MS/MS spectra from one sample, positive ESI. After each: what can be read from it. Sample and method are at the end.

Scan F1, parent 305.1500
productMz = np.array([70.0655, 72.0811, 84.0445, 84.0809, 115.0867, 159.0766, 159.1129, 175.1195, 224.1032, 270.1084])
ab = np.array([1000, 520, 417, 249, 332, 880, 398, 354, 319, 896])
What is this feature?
Small ions: 159.1129 C7H15N2O2+, 159.0766 C6H11N2O3+, 115.0867 C5H11N2O+, 84.0809 C5H10N+, 84.0445 C4H6NO+, 72.0811 C4H10N+, 70.0655 C4H8N+. No formula scored well. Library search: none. Elutes at 20 s.

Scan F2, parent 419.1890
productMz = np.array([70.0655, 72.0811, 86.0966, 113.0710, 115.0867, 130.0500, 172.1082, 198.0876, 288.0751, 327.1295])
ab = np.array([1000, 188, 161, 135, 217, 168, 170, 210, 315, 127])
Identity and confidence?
Small ions: 172.1082 C7H14N3O2+, 130.0500 C5H8NO3+, 115.0867 C5H11N2O+, 113.0710 C5H9N2O+, 86.0966 C5H12N+, 72.0811 C4H10N+, 70.0655 C4H8N+. No formula scored well. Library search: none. Elutes at 22 s.

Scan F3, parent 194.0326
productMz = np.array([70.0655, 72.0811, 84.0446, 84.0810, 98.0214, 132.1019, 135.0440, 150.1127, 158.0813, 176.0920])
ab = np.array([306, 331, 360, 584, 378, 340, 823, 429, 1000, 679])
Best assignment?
Tentative composition C6H9KN3O2+. Another ion of the same compound would help confirm this. Elutes at 16 s.

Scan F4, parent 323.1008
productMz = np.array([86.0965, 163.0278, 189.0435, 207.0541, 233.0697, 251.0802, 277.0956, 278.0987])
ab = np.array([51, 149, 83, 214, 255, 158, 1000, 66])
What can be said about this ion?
Reads as metal adduct ion. (p = 0.51). Elutes at 43 s.

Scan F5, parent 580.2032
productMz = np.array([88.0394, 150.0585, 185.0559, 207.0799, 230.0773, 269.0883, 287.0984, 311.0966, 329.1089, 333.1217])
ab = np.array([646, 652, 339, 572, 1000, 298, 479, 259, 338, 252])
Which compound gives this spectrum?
Small ions: 88.0394 C3H6NO2+. No formula scored well. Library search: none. Elutes at 27 s.

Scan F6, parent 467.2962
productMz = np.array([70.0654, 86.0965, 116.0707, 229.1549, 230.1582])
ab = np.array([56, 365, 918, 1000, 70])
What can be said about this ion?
Ranked ion formulas (unconfirmed): C21H43N2O9+ (84% of fragment height). If C21H43N2O9+: fragment formulas: 229.1549 C11H21N2O3+, 116.0707 C5H10NO2+, 86.0965 C5H12N+, 70.0654 C4H8N+. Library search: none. Elutes at 45 s.

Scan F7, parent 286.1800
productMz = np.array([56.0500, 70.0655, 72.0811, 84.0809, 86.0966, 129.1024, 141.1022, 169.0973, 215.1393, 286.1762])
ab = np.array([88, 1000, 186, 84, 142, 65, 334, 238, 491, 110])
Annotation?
Tentative composition C18H24NO2+. This spectrum alone may not be enough to confirm it. (p = 0.52). Elutes at 31 s.
Annotated peaks: m/z 56.0500 C3H6N+; m/z 70.0655 C4H8N+; m/z 72.0811 C4H10N+; m/z 84.0809 C5H10N+; m/z 86.0966 C5H12N+

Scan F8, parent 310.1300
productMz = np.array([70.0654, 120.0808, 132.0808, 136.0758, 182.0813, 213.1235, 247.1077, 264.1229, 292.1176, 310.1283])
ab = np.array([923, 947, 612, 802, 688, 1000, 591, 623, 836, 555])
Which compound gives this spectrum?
Tentative composition C15H20NO6+. (p = 0.80). Elutes at 29 s.
Annotated peaks: m/z 70.0654 C4H8N+; m/z 120.0808 C8H10N+ (C7H10O6 lost); m/z 132.0808 C9H10N+ (C6H10O6 lost); m/z 136.0758 C8H10NO+ (C7H10O5 lost); m/z 182.0813 C9H12NO3+ (C6H8O3 lost); m/z 264.1229 C14H18NO4+ (CH2O2 lost); m/z 292.1176 C15H18NO5+ (H2O lost); m/z 310.1283 C15H20NO6+ precursor

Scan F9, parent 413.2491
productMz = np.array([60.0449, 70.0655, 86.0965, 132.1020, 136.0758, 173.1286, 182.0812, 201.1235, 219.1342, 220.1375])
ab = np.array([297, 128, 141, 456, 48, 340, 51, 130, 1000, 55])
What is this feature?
Small ions: 173.1286 C8H17N2O2+, 132.1020 C6H14NO2+, 86.0965 C5H12N+, 70.0655 C4H8N+, 60.0449 C2H6NO+. Ranked ion formulas (unconfirmed): C17H37N2O9+ (88% of fragment height). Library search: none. Elutes at 32 s.

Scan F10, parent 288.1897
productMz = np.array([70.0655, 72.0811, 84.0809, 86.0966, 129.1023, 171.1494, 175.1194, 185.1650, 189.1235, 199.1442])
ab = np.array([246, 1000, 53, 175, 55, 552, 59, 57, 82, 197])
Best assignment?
Small ions: 86.0966 C5H12N+, 84.0809 C5H10N+, 72.0811 C4H10N+, 70.0655 C4H8N+. No formula scored well. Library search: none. Elutes at 28 s.

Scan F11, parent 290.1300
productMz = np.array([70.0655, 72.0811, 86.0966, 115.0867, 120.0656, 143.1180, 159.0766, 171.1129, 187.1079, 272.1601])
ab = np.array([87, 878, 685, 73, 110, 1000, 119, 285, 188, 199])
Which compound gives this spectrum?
Small ions: 171.1129 C8H15N2O2+, 159.0766 C6H11N2O3+, 143.1180 C7H15N2O+, 115.0867 C5H11N2O+, 86.0966 C5H12N+, 72.0811 C4H10N+, 70.0655 C4H8N+. No formula scored well. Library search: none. Elutes at 21 s.

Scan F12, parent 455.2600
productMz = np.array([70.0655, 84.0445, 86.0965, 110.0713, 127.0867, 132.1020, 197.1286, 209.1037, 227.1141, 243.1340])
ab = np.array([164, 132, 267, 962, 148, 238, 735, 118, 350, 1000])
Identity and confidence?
Small ions: 132.1020 C6H14NO2+, 127.0867 C6H11N2O+, 110.0713 C5H8N3+, 86.0965 C5H12N+, 84.0445 C4H6NO+, 70.0655 C4H8N+. No formula scored well. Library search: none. Elutes at 33 s.

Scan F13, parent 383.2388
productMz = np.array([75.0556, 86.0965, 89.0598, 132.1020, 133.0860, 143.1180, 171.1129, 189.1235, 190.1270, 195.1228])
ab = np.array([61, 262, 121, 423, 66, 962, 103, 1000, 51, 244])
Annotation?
Small ions: 171.1129 C8H15N2O2+, 143.1180 C7H15N2O+, 133.0860 C6H13O3+, 132.1020 C6H14NO2+, 89.0598 C4H9O2+, 86.0965 C5H12N+, 75.0556 C2H7N2O+. Ranked ion formulas (unconfirmed): C16H35N2O8+ (87% of fragment height). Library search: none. Elutes at 32 s.

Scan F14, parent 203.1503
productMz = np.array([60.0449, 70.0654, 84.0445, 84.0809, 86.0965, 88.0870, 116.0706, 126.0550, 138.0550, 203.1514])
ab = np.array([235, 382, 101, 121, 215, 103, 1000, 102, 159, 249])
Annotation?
Likely formula C8H18N4O2 ([M+H]+, ion C8H19N4O2+). Likely class: Carboxylic acids and derivatives. (p = 0.74). Elutes at 18 s.
Ranked candidates for C8H18N4O2 [M+H]+: Symmetric dimethylarginine, CN=C(NC)NCCCC(N)C(=O)O: 0.27; other: 0.73
Annotated peaks: m/z 60.0449 C2H6NO+ (C6H13N3O lost); m/z 70.0654 C4H8N+ (C4H11N3O2 lost); m/z 84.0445 C4H6NO+ (C4H13N3O lost); m/z 84.0809 C5H10N+ (C3H9N3O2 lost); m/z 86.0965 C5H12N+ (C3H7N3O2 lost); m/z 88.0870 C3H10N3+ (C5H9NO2 lost); m/z 116.0706 C5H10NO2+ (C3H9N3 lost); m/z 203.1514 C8H19N4O2+ precursor

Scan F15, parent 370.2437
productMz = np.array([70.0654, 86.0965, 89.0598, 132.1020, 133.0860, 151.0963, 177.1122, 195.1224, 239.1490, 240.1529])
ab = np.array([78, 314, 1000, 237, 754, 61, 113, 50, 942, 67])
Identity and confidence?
Tentative composition C16H36NO8+. Another ion of the same compound would help confirm this. (p = 0.85). Elutes at 44 s.
Annotated peaks: m/z 70.0654 C4H8N+; m/z 86.0965 C5H12N+; m/z 89.0598 C4H9O2+; m/z 132.1020 C6H14NO2+; m/z 133.0860 C6H13O3+; m/z 151.0963 C6H15O4+; m/z 177.1122 C8H17O4+ (C8H19NO4 lost); m/z 195.1224 C8H19O5+ (C8H17NO3 lost); m/z 239.1490 C10H23O6+ (C6H13NO2 lost)

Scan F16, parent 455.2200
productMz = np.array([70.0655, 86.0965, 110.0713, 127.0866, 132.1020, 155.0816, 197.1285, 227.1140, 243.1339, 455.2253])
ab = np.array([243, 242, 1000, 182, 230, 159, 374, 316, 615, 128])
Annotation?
Small ions: 155.0816 C7H11N2O2+, 132.1020 C6H14NO2+, 127.0866 C6H11N2O+, 110.0713 C5H8N3+, 86.0965 C5H12N+, 70.0655 C4H8N+. No formula scored well. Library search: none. Elutes at 34 s.

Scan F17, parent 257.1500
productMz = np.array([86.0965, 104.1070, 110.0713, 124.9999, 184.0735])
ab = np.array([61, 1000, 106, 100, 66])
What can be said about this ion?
Small ions: 110.0713 C5H8N3+, 104.1070 C5H14NO+, 86.0965 C5H12N+. Ranked ion formulas (unconfirmed): C12H21N2O4+ (56% of fragment height). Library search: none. Elutes at 15 s.

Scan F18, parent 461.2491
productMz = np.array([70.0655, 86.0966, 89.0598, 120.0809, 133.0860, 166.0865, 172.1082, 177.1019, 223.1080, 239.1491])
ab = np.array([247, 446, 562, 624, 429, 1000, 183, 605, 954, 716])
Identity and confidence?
Small ions: 172.1082 C7H14N3O2+, 133.0860 C6H13O3+, 120.0809 C8H10N+, 89.0598 C4H9O2+, 86.0966 C5H12N+, 70.0655 C4H8N+. Ranked ion formulas (unconfirmed): C21H37N2O9+ (87% of fragment height). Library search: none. Elutes at 48 s.

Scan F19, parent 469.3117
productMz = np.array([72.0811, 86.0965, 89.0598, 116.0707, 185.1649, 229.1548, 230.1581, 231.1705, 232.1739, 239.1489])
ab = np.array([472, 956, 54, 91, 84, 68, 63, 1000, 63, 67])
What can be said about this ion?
Small ions: 116.0707 C5H10NO2+, 89.0598 C4H9O2+, 86.0965 C5H12N+, 72.0811 C4H10N+. Ranked ion formulas (unconfirmed): C21H45N2O9+ (86% of fragment height). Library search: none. Elutes at 43 s.

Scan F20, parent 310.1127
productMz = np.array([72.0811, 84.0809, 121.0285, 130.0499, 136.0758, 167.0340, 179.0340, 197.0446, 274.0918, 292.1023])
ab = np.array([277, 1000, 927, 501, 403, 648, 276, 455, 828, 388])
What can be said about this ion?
Tentatively N-acetylneuraminate, CC(=O)NC1C(O)CC(O)(C(=O)O)OC1C(O)C(O)CO (C11H19NO9, [M+H]+). Likely class: Organooxygen compounds. (p = 0.65). Elutes at 20 s.
Ranked candidates for C11H19NO9 [M+H]+: N-acetylneuraminate, CC(=O)NC1C(O)CC(O)(C(=O)O)OC1C(O)C(O)CO: 0.65; Aceneuramic acid, CC(=O)NC(C(O)CC(=O)C(=O)O)C(O)C(O)C(O)CO: 0.06; other: 0.29
Annotated peaks: m/z 72.0811 C4H10N+; m/z 84.0809 C5H10N+; m/z 121.0285 C7H5O2+ (C4H15NO7 lost); m/z 130.0499 C5H8NO3+ (C6H12O6 lost); m/z 136.0758 C8H10NO+ (C3H10O8 lost); m/z 167.0340 C8H7O4+ (C3H13NO5 lost); m/z 179.0340 C9H7O4+ (C2H13NO5 lost); m/z 197.0446 C9H9O5+ (C2H11NO4 lost); m/z 274.0918 C11H16NO7+ (2 H2O lost); m/z 292.1023 C11H18NO8+ (H2O lost)

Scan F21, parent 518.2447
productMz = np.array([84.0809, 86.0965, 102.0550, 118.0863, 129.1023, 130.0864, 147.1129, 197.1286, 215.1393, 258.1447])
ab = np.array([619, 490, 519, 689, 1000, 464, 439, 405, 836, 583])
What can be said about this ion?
Small ions: 147.1129 C6H15N2O2+, 130.0864 C6H12NO2+, 129.1023 C6H13N2O+, 118.0863 C5H12NO2+, 102.0550 C4H8NO2+, 86.0965 C5H12N+, 84.0809 C5H10N+. No formula scored well. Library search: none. Elutes at 21 s.

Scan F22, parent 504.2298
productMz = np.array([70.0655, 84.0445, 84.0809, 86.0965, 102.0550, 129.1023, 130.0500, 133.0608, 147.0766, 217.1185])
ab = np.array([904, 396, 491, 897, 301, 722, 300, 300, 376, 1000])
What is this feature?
Tentative composition C20H34N5O10+. This spectrum alone may not be enough to confirm it. (p = 0.64). Elutes at 31 s.
Annotated peaks: m/z 70.0655 C4H8N+; m/z 84.0445 C4H6NO+; m/z 84.0809 C5H10N+; m/z 86.0965 C5H12N+; m/z 102.0550 C4H8NO2+; m/z 129.1023 C6H13N2O+; m/z 130.0500 C5H8NO3+; m/z 133.0608 C4H9N2O3+; m/z 147.0766 C5H11N2O3+; m/z 217.1185 C9H17N2O4+

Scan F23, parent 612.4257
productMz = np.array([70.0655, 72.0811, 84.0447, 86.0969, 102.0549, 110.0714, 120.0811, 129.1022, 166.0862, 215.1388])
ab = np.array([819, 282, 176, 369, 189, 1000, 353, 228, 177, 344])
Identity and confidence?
Small ions: 129.1022 C6H13N2O+, 120.0811 C8H10N+, 110.0714 C5H8N3+, 102.0549 C4H8NO2+, 86.0969 C5H12N+, 84.0447 C4H6NO+, 72.0811 C4H10N+, 70.0655 C4H8N+. No formula scored well. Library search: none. Elutes at 29 s.

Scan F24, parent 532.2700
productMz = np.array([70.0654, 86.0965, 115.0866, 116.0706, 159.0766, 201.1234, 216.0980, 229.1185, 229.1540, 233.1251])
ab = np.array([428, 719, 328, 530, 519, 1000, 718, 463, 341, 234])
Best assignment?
Small ions: 159.0766 C6H11N2O3+, 116.0706 C5H10NO2+, 115.0866 C5H11N2O+, 86.0965 C5H12N+, 70.0654 C4H8N+. No formula scored well. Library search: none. Elutes at 38 s.

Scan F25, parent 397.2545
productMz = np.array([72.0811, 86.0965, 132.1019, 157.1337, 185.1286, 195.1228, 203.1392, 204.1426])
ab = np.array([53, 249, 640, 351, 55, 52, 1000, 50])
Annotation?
Small ions: 157.1337 C8H17N2O+, 132.1019 C6H14NO2+, 86.0965 C5H12N+, 72.0811 C4H10N+. No formula scored well. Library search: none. Elutes at 30 s.

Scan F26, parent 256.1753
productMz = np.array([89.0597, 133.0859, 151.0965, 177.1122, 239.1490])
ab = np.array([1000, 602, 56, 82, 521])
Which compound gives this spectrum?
Likely pentaethylene glycol, OCCOCCOCCOCCOCCO (C10H22O6, [M+NH4]+). Likely class: Organooxygen compounds. (p = 0.78). Elutes at 42 s.
Ranked candidates for C10H22O6 [M+NH4]+: pentaethylene glycol, OCCOCCOCCOCCOCCO: 0.78; other: 0.22
Annotated peaks: m/z 89.0597 C4H9O2+ (*CCOCCO); m/z 133.0859 C6H13O3+ (*CCOCCOCCO); m/z 151.0965 C6H15O4+ (*OCCOCCOCCO); m/z 177.1122 C8H17O4+ (*CCOCCOCCOCCO); m/z 239.1490 C10H23O6+ (NH3 lost)

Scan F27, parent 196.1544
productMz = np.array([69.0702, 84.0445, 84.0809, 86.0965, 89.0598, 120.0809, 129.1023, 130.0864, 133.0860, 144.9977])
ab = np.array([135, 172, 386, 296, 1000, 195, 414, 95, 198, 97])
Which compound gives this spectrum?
Tentative composition C8H22NO4+. This spectrum alone may not be enough to confirm it. (p = 0.78). Elutes at 25 s.
Annotated peaks: m/z 69.0702 C5H9+ (C3H13NO4 lost); m/z 89.0598 C4H9O2+ (C4H13NO2 lost); m/z 133.0860 C6H13O3+ (C2H9NO lost)

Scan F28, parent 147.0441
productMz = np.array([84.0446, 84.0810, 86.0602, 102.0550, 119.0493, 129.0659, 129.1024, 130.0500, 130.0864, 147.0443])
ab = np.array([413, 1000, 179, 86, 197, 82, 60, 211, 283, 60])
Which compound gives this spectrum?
Losses from the precursor: CO to 119.0493. Small ions: 86.0602 C4H8NO+, 84.0810 C5H10N+, 84.0446 C4H6NO+. No formula scored well. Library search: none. Elutes at 23 s.

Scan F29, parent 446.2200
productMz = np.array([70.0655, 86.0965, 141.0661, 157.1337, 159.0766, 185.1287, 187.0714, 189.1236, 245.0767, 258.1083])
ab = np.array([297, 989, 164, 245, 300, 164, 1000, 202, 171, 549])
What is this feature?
Small ions: 159.0766 C6H11N2O3+, 157.1337 C8H17N2O+, 141.0661 C6H9N2O2+, 86.0965 C5H12N+, 70.0655 C4H8N+. No formula scored well. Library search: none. Elutes at 42 s.

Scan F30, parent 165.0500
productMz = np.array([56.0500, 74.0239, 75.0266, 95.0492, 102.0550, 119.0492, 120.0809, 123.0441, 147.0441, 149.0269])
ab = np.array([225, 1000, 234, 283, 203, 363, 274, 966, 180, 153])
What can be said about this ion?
Small ions: 102.0550 C4H8NO2+, 74.0239 C2H4NO2+. No formula scored well. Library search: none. Elutes at 19 s.

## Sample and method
Organism: Homo sapiens
Acquired on: Q Exactive
Preparation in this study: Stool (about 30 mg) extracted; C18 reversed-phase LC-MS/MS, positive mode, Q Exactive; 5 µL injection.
Material: feces
Method: C18 reversed-phase, positive mode, Q Exactive
Clinical group: inflammatory bowel disease
Data set: SEED - Hyperbaric
Repository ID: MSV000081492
